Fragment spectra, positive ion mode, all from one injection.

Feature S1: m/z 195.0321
62.9899;0.02 [CH3OS+]|65.0055;0.02 [CH5OS+]|68.0256;0.02|69.0336;0.07 [C4H5O+]|71.0129;0.02 [C3H3O2+]|78.9874;0.01|81.0004;0.06 [CH5O2S+]|85.0283;0.09 [C4H5O2+]|87.0440;0.03 [C4H7O2+]|91.0211;0.03 [C3H7OS+]
97.0283;0.05 [C5H5O2+ (CH6O3S lost)]|113.0231;0.08 [C5H5O3+ (CH6O2S lost)]|120.0443;0.02|131.0161;0.04 [C5H7O2S+ (CH2O2 + H2O lost)]|149.0709;0.04|151.0577;0.01|177.1026;0.02|195.0320;1.00 [C6H11O5S+ precursor]
Interpretation: Tentative composition C6H11O5S+. (p = 0.85). RT = 3.4 min

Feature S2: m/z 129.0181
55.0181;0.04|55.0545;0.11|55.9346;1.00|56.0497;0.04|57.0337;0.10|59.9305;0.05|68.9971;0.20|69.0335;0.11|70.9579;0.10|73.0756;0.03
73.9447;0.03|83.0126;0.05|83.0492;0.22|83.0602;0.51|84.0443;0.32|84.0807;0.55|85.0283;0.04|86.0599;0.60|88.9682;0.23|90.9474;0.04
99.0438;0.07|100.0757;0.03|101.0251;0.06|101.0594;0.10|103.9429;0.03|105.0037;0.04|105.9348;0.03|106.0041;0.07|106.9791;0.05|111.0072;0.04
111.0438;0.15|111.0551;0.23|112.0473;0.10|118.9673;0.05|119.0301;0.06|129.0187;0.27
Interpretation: Reads as inorganic or metal-containing ion. A better scan would help confirm this. (p = 0.78). RT = 3.4 min

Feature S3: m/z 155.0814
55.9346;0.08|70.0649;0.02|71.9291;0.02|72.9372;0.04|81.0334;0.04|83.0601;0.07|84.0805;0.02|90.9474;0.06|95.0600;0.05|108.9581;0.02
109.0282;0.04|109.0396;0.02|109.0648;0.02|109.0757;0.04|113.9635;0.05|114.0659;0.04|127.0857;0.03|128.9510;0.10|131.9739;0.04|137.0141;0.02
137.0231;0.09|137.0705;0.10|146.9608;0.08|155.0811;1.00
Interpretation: Ion C7H11N2O2+, likely [M+H]+ of C7H10N2O2; structure open. RT = 3.3 min

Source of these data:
Sample origin: Homo sapiens
Preparation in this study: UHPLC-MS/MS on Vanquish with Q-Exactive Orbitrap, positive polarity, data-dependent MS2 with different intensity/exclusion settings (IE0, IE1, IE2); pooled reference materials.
Material: urine
Treatment: smokers
Method: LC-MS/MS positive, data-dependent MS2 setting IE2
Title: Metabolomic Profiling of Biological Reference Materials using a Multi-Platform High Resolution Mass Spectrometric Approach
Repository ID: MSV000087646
